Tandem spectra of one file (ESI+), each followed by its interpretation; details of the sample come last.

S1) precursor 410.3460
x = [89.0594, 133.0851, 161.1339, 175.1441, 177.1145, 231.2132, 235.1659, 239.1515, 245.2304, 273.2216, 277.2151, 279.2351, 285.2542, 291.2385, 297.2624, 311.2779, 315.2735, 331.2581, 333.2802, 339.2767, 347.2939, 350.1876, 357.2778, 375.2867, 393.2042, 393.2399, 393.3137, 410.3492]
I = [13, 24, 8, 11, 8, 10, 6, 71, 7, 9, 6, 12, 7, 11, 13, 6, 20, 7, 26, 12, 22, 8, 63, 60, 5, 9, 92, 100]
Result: The ion is C21H48NO6+. This scan alone may not settle the call. RT 1.3 min.

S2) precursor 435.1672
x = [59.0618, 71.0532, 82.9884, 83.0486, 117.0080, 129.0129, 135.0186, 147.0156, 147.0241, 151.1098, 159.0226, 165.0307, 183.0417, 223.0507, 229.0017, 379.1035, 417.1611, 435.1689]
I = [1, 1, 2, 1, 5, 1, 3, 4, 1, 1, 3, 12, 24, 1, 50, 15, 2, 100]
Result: Ion formula probably C19H33O7P2+. This scan alone may not settle the call. RT 1.7 min.

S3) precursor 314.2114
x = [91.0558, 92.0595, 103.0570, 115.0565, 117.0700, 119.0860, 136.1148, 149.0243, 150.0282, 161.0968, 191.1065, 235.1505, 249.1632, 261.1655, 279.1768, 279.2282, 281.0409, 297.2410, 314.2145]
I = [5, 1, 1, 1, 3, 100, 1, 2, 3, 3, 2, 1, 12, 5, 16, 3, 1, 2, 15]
annotation = ["", "", "", "", "", "C9H11+ loss of C11H17NO2", "", "", "", "", "", "", "C19H21+ loss of CH7NO2", "C20H21+ loss of 2 H2O + NH3", "C20H23O+ loss of H2O + NH3", "", "", "", "C20H28NO2+ precursor"]
Result: C20H28NO2+; most likely C20H24O2 as [M+NH4]+. No structure assigned. RT 1.3 min.

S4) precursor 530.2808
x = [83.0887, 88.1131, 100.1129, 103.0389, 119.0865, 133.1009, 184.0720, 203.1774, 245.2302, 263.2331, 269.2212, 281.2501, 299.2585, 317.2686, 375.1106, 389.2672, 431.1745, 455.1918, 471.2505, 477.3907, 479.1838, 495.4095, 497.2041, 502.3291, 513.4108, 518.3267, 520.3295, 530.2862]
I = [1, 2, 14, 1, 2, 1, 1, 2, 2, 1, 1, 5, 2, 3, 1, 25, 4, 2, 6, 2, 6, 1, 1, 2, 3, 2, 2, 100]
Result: Fragments with one fitting formula: 119.0865 C9H11+, 103.0389 C4H7O3+, 100.1129 C6H14N+, 88.1131 C5H14N+. RT 1.3 min.

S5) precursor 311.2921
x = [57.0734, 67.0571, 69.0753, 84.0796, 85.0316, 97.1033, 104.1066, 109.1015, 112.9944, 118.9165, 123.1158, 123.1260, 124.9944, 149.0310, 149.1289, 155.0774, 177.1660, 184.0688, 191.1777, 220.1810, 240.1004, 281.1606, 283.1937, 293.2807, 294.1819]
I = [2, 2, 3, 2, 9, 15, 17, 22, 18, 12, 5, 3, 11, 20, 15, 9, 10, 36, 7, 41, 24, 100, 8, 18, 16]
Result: Fragments with one fitting formula: 109.1015 C8H13+, 104.1066 C5H14NO+. RT 1.7 min.

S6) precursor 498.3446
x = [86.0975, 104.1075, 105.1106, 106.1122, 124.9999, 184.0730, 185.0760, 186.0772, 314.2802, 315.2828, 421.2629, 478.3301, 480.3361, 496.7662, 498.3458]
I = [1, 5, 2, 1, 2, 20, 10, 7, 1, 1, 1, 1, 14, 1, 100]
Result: Ion formula probably C24H51NO7P+. What was isolated is the M+2 isotope of that ion. RT 1.6 min.

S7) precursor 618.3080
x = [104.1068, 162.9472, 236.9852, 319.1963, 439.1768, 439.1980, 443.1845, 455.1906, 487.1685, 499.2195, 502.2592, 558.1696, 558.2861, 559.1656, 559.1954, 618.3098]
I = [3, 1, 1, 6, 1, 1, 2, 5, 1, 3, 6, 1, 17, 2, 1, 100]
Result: Precursor loses C2H4O2 to 558.2861. Fragments with one fitting formula: 104.1068 C5H14NO+. RT 1.3 min.

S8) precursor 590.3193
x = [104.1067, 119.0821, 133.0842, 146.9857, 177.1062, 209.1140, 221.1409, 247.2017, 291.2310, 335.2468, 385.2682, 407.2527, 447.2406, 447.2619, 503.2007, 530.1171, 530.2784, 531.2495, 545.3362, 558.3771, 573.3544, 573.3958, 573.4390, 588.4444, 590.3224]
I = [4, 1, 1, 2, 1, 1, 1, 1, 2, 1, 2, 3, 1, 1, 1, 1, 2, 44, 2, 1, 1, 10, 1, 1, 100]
annotation = ["C5H14NO+", "", "", "", "", "", "", "", "", "", "", "", "", "", "", "", "", "C27H41NaO7P+ loss of C3H9N", "", "", "", "", "", "", "C30H50NNaO7P+ precursor"]
Result: Probably LPC 22:6, C30H50NO7P, as [M+Na]+. RT 1.3 min.

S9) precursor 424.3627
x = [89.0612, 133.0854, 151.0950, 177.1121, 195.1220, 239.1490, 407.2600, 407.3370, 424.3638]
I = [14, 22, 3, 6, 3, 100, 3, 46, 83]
annotation = ["", "", "", "", "", "C10H23O6+ loss of C12H27N", "", "C22H47O6+ loss of NH3", "C22H50NO6+ precursor"]
Result: Likely Laureth-5, CCCCCCCCCCCCOCCOCCOCCOCCOCCO or a close isomer (C22H46O6, [M+NH4]+). RT 1.7 min.
Possible structures for C22H46O6 [M+NH4]+ (probability): Laureth-5, CCCCCCCCCCCCOCCOCCOCCOCCOCCO 0.78; CCCCCCCCCCC(C)OCCOCCOCCOCCOCCO 0.04; not listed 0.18

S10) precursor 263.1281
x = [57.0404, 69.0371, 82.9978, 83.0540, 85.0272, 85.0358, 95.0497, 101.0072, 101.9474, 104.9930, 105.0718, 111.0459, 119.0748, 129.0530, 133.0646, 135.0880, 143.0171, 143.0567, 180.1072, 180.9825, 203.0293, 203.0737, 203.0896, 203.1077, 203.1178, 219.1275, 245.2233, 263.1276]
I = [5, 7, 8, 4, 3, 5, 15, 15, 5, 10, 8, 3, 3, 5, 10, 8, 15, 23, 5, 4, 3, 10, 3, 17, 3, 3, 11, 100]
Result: The ion is C15H19O4+. This scan alone may not settle the call. RT 1.1 min.

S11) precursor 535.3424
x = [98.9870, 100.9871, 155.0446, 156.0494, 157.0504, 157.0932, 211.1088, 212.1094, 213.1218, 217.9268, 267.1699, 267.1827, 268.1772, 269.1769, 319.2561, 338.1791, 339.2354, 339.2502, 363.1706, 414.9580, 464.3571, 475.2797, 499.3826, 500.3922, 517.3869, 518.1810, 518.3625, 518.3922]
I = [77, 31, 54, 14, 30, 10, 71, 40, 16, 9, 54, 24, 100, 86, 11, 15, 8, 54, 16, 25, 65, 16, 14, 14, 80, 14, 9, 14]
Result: Ion formula probably C24H55O8P2+. What was isolated is the M+2 isotope of that ion. RT 1.1 min.

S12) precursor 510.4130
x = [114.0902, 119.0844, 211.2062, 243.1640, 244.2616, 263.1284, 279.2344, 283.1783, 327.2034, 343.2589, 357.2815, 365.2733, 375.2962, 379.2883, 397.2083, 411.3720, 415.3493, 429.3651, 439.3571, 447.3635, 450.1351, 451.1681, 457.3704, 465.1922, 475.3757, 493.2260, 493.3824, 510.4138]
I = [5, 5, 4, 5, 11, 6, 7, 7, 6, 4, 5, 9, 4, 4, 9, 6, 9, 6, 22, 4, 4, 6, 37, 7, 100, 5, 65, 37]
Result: Ion formula probably C30H56NO5+. This scan alone may not settle the call. RT 1.2 min.

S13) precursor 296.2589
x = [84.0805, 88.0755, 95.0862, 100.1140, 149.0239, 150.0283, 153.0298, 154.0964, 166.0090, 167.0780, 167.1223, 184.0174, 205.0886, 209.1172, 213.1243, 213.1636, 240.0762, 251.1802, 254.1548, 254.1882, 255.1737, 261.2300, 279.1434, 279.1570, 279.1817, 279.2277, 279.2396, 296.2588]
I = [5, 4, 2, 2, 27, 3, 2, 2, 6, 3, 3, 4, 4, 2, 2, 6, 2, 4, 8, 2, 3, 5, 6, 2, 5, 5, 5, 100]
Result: Ion formula probably C18H34NO2+. RT 1.4 min.

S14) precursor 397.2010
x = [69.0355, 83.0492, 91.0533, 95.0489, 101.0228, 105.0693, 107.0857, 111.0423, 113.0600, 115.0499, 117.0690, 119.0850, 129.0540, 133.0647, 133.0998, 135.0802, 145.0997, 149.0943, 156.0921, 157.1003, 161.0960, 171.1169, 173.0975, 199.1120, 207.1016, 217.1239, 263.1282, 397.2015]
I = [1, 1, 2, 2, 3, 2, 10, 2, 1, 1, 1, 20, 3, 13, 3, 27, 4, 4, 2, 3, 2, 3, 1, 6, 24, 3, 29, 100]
annotation = ["", "C5H7O+", "", "C6H7O+", "C4H5O3+", "C8H9+", "C8H11+", "", "", "", "", "C9H11+", "C6H9O3+", "C9H9O+", "", "C9H11O+", "", "", "", "", "C11H13O+", "C13H15+", "C12H13O+", "C14H15O+ loss of C10H14O4", "C12H15O3+ loss of C12H14O2", "C14H17O2+ loss of C10H12O3", "C15H19O4+ loss of C9H10O", "C24H29O5+ precursor"]
Result: Ion formula probably C24H29O5+. RT 1.1 min.
Possible structures for C24H30O6 [M+H-H2O]+ (probability): Dimethyldibenzylidene sorbitol, Cc1ccc(C2OC3COC(c4ccc(C)c(C)c4)OC3C(C(O)CO)O2)cc1C 0.10; Cc1cc(C)cc(C2OC3COC(c4cc(C)cc(C)c4)OC3C(C(O)CO)O2)c1 0.03; not listed 0.87

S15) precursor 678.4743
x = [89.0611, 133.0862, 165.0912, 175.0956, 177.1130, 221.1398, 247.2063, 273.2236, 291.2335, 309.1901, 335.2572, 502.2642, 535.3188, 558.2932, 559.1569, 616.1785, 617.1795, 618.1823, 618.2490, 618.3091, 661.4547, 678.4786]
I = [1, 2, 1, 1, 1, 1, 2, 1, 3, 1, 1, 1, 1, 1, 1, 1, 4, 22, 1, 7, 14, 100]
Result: The ion is C35H68NO11+. RT 1.3 min.

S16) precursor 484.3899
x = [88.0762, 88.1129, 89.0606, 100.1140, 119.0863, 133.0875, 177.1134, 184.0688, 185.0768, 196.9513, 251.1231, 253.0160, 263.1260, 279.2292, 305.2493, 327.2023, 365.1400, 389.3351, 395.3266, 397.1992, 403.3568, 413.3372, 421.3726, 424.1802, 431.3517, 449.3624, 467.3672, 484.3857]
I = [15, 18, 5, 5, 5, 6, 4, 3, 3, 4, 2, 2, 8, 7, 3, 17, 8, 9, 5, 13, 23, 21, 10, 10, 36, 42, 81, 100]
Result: Fragments with one fitting formula: 119.0863 C9H11+, 89.0606 C4H9O2+, 88.1129 C5H14N+, 88.0762 C4H10NO+. RT 1.1 min.

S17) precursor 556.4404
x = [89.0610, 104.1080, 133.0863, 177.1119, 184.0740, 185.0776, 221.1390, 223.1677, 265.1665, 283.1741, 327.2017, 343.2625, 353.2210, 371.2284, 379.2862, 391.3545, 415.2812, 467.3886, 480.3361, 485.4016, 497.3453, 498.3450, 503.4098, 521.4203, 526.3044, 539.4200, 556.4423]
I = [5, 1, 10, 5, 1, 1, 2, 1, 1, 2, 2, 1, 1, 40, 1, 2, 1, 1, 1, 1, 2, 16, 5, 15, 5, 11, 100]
annotation = ["", "", "C6H13O3+", "C8H17O4+", "", "", "C10H21O5+", "", "", "", "C14H31O8+", "", "", "C16H35O9+ loss of C12H27N", "", "", "", "", "", "", "", "", "", "", "", "C28H59O9+ loss of NH3", "C28H62NO9+ precursor"]
Result: Tentatively Octaethylene glycol monododecyl ether, CCCCCCCCCCCCOCCOCCOCCOCCOCCOCCOCCOCCO or a related isomer (C28H58O9, [M+NH4]+). RT 1.5 min.
Possible structures for C28H58O9 [M+NH4]+ (probability): Octaethylene glycol monododecyl ether, CCCCCCCCCCCCOCCOCCOCCOCCOCCOCCOCCOCCO 0.60; CCCCCCCCCCC(C)OCCOCCOCCOCCOCCOCCOCCOCCO (in silico) 0.03; not listed 0.37

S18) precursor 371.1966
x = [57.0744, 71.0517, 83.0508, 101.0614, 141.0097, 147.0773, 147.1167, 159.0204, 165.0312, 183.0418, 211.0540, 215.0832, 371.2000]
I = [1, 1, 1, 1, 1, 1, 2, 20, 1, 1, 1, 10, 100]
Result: Likely metal adduct ion. RT 1.2 min.

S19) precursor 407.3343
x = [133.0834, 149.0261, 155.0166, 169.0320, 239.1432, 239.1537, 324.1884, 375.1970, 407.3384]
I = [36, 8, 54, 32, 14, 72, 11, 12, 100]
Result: Ion formula probably C22H47O6+. This scan alone may not settle the call. RT 1.7 min.

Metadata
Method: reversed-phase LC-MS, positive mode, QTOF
Run type: pooled QC
Dataset: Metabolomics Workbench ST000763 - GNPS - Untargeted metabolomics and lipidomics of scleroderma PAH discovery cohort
